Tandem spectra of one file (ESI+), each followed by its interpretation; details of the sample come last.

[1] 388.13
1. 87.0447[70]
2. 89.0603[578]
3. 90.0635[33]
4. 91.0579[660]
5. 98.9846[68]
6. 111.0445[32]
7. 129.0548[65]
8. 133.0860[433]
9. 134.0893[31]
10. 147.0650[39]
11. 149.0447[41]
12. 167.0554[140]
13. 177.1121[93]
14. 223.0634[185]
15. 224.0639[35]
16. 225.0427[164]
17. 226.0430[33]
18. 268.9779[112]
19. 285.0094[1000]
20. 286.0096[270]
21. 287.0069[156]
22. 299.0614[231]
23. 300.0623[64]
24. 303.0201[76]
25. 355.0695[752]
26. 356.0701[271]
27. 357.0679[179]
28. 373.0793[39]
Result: Fragments with one fitting formula: 89.0603 C4H9O2+, 87.0447 C4H7O2+. Retention time: 3.0 min.

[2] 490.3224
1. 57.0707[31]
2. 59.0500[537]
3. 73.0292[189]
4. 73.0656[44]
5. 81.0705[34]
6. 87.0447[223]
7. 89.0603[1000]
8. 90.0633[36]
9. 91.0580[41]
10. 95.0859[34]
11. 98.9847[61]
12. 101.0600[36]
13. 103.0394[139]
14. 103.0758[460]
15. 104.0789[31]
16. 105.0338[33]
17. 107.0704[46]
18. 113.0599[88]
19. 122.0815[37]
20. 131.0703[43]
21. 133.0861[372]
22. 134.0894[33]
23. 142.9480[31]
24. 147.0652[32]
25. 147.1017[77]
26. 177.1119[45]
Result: Fragments with one fitting formula: 113.0599 C6H9O2+, 103.0758 C5H11O2+, 103.0394 C4H7O3+, 89.0603 C4H9O2+, 87.0447 C4H7O2+, 73.0292 C3H5O2+, 59.0500 C3H7O+. Retention time: 3.1 min.

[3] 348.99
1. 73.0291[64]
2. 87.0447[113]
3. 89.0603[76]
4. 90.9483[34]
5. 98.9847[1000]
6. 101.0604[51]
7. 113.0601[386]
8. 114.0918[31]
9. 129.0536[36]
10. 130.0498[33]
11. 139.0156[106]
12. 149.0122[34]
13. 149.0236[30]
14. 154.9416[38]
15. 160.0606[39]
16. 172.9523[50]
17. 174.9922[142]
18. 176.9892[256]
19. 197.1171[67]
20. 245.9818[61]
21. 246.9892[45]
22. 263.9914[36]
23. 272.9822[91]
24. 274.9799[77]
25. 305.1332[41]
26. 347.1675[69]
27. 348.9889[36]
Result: Fragments with one fitting formula: 113.0601 C6H9O2+, 101.0604 C5H9O2+, 89.0603 C4H9O2+, 87.0447 C4H7O2+, 73.0291 C3H5O2+. Retention time: 3.1 min.

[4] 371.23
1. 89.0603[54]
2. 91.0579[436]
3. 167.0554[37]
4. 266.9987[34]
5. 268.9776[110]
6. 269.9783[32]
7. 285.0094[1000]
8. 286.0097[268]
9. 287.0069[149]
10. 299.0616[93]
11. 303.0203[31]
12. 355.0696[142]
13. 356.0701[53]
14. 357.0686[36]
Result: Reads as siloxane background ion. Retention time: 3.0 min.

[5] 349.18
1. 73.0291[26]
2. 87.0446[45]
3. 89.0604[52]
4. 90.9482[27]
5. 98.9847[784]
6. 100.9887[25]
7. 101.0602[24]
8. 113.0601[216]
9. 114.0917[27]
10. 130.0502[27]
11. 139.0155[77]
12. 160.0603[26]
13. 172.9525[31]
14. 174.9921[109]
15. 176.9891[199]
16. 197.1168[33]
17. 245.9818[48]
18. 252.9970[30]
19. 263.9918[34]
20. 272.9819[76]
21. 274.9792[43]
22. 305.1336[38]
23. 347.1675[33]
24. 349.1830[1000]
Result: Fragments with one fitting formula: 113.0601 C6H9O2+, 89.0604 C4H9O2+, 87.0446 C4H7O2+. Retention time: 3.0 min.

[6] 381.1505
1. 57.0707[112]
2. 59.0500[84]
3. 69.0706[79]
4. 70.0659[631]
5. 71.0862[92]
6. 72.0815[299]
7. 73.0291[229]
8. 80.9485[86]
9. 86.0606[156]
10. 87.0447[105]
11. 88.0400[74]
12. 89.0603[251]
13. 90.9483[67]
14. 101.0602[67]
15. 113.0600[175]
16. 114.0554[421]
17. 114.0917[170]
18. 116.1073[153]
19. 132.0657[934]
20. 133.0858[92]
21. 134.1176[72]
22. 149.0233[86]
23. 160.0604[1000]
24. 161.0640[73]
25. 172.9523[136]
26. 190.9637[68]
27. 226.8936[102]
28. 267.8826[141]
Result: Fragments with one fitting formula: 134.1176 C6H16NO2+, 132.0657 C5H10NO3+, 116.1073 C6H14NO+, 114.0917 C6H12NO+, 114.0554 C5H8NO2+, 113.0600 C6H9O2+, 101.0602 C5H9O2+, 89.0603 C4H9O2+, 88.0400 C3H6NO2+, 87.0447 C4H7O2+, 86.0606 C4H8NO+, 73.0291 C3H5O2+, 72.0815 C4H10N+, 71.0862 C5H11+, 70.0659 C4H8N+, 69.0706 C5H9+, 59.0500 C3H7O+, 57.0707 C4H9+. Retention time: 3.0 min.

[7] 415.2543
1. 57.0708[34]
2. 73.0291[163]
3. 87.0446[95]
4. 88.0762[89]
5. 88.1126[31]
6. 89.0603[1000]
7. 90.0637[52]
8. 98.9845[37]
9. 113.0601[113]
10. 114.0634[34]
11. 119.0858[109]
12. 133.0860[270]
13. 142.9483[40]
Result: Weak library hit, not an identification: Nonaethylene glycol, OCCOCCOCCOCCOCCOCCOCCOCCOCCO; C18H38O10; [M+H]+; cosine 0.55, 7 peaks. Fragments with one fitting formula: 119.0858 C9H11+, 113.0601 C6H9O2+, 89.0603 C4H9O2+, 88.0762 C4H10NO+, 87.0446 C4H7O2+, 73.0291 C3H5O2+. Retention time: 3.1 min.

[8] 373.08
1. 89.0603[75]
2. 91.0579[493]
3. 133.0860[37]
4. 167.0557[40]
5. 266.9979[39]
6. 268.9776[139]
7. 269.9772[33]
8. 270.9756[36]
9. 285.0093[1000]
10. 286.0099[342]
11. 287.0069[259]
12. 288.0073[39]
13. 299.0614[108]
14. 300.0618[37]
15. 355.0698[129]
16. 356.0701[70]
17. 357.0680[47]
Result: Reads as siloxane background ion. Retention time: 3.1 min.

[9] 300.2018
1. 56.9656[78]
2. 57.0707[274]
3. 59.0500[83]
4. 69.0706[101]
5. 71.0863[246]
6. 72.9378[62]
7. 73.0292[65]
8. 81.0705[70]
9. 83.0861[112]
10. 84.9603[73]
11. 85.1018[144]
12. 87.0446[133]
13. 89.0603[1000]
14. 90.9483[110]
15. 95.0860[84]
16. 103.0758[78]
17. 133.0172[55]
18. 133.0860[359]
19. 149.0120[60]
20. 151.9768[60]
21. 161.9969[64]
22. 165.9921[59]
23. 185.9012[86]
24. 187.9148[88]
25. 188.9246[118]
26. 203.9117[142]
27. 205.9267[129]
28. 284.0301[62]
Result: Fragments with one fitting formula: 95.0860 C7H11+, 89.0603 C4H9O2+, 87.0446 C4H7O2+, 85.1018 C6H13+, 83.0861 C6H11+, 81.0705 C6H9+, 73.0292 C3H5O2+, 71.0863 C5H11+, 69.0706 C5H9+, 59.0500 C3H7O+, 57.0707 C4H9+. Retention time: 3.1 min.

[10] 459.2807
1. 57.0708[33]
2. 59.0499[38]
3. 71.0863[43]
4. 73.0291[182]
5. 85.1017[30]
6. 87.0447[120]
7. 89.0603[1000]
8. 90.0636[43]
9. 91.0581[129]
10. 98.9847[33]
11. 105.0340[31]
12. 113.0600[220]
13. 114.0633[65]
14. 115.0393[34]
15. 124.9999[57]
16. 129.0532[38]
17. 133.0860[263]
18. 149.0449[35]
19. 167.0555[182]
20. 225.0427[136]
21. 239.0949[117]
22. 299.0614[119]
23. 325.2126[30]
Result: Fragments with one fitting formula: 113.0600 C6H9O2+, 89.0603 C4H9O2+, 87.0447 C4H7O2+, 73.0291 C3H5O2+. Retention time: 3.0 min.

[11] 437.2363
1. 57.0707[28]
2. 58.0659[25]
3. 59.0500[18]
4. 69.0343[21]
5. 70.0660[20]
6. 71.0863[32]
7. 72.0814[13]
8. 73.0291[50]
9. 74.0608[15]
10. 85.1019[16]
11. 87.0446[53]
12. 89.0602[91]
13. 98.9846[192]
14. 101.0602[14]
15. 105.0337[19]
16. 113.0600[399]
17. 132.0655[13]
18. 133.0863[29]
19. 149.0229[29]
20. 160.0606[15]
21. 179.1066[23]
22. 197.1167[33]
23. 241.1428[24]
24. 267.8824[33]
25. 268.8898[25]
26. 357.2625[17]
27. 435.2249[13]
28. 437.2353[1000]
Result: Fragments with one fitting formula: 113.0600 C6H9O2+, 89.0602 C4H9O2+, 87.0446 C4H7O2+, 73.0291 C3H5O2+, 71.0863 C5H11+, 70.0660 C4H8N+, 69.0343 C4H5O+, 58.0659 C3H8N+, 57.0707 C4H9+. Retention time: 3.0 min.

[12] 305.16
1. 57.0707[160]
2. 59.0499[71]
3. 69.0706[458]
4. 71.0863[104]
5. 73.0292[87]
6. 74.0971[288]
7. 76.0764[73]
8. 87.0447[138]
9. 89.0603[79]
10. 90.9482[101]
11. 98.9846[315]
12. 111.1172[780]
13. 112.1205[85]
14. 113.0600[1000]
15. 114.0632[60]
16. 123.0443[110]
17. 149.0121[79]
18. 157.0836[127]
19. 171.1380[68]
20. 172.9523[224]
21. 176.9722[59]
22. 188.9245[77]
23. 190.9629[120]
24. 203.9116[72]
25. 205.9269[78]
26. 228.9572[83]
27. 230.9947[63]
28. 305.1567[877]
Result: Fragments with one fitting formula: 113.0600 C6H9O2+, 111.1172 C8H15+, 89.0603 C4H9O2+, 87.0447 C4H7O2+, 76.0764 C3H10NO+, 74.0971 C4H12N+, 73.0292 C3H5O2+, 71.0863 C5H11+, 69.0706 C5H9+, 59.0499 C3H7O+, 57.0707 C4H9+. Retention time: 3.0 min.

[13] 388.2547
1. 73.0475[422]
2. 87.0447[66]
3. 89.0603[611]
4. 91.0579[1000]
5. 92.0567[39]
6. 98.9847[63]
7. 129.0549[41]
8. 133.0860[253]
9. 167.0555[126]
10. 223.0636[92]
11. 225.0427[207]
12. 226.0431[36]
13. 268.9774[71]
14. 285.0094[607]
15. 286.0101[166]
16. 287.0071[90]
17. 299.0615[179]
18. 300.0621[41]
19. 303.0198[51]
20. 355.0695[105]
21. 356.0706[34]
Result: Fragments with one fitting formula: 89.0603 C4H9O2+, 87.0447 C4H7O2+. Retention time: 3.0 min.

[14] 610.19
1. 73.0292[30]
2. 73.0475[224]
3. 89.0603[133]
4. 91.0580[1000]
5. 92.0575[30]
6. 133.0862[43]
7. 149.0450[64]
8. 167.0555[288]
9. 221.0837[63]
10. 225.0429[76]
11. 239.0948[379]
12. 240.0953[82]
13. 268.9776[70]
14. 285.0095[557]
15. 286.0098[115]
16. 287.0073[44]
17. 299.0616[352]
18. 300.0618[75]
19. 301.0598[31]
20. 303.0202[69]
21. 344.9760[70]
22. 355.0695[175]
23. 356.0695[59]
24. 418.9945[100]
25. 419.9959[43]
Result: Reads as siloxane background ion. Retention time: 3.0 min.

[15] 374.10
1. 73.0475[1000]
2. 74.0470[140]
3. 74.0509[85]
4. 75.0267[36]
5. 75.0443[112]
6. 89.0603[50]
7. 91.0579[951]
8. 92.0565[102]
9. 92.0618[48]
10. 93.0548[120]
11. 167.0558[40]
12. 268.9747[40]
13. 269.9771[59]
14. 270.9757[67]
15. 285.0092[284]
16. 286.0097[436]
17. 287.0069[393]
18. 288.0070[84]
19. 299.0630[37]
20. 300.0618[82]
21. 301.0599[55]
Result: Reads as metal adduct ion. Retention time: 3.0 min.

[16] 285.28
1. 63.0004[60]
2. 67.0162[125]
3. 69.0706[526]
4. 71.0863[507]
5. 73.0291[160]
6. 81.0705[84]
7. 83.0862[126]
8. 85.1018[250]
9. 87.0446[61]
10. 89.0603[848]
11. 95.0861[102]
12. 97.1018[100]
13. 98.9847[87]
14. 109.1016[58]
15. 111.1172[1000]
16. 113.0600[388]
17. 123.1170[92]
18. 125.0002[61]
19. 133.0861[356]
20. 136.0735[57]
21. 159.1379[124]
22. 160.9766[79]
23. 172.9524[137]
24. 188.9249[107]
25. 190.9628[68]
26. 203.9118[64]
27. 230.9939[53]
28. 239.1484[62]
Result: Fragments with one fitting formula: 111.1172 C8H15+, 97.1018 C7H13+, 89.0603 C4H9O2+, 87.0446 C4H7O2+, 85.1018 C6H13+, 83.0862 C6H11+, 81.0705 C6H9+, 73.0291 C3H5O2+, 71.0863 C5H11+, 69.0706 C5H9+. Retention time: 3.0 min.

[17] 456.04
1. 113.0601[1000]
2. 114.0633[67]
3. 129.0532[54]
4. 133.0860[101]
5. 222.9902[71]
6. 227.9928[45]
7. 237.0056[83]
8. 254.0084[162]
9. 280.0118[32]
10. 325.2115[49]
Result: Fragments with one fitting formula: 113.0601 C6H9O2+. Retention time: 3.0 min.

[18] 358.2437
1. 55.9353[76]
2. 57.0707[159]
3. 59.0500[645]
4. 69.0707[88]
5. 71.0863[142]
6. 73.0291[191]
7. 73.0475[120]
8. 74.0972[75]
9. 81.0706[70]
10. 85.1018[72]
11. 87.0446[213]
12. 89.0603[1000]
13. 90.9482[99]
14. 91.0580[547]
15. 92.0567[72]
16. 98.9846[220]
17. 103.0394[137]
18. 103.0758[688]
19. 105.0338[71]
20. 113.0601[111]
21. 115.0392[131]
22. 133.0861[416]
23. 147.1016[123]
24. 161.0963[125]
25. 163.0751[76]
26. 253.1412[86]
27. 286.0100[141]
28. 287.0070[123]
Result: Fragments with one fitting formula: 115.0392 C5H7O3+, 113.0601 C6H9O2+, 103.0758 C5H11O2+, 103.0394 C4H7O3+, 89.0603 C4H9O2+, 87.0446 C4H7O2+, 85.1018 C6H13+, 81.0706 C6H9+, 74.0972 C4H12N+, 73.0291 C3H5O2+, 71.0863 C5H11+, 69.0707 C5H9+, 59.0500 C3H7O+, 57.0707 C4H9+. Retention time: 3.0 min.

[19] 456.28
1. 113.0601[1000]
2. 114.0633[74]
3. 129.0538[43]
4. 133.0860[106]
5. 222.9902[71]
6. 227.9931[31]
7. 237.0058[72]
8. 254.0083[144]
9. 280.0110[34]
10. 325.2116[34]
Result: Fragments with one fitting formula: 113.0601 C6H9O2+. Retention time: 3.0 min.

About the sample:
Organism or sample type: Theonella swinhoei
MS platform: Q Exactive
Preparation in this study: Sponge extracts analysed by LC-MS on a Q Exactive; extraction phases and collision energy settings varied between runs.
Data set: Theonella swinhoei (white chemotype)
